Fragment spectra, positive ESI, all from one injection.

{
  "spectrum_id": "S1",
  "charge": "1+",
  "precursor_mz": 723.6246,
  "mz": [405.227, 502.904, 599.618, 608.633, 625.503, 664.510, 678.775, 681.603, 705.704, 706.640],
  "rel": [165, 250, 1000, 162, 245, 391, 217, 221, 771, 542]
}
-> Tentative composition C43H83N2O6+. Another ion of the same compound would help confirm this. Retention time: 64.3 min.

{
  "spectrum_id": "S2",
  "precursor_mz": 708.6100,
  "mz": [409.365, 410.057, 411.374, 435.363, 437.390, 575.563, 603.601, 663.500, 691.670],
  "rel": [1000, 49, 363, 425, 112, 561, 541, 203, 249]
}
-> Composition C43H82NO6+; not identified further. A better scan would help confirm this. Retention time: 64.4 min.

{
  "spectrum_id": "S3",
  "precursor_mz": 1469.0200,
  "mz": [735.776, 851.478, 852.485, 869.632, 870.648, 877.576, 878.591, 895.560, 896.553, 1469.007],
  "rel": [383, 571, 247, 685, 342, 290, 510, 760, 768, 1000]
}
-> Tentative composition C81H148NO17P2+. A better scan would help confirm this. Much of the strong signal is not assigned to this ion. Retention time: 64.7 min.

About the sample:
Species: Mus musculus
MS platform: LTQ Orbitrap Velos
This injection: time: 2 days; material: lung; method: lipidomics LC-MS/MS positive mode, LTQ Orbitrap Velos
Project: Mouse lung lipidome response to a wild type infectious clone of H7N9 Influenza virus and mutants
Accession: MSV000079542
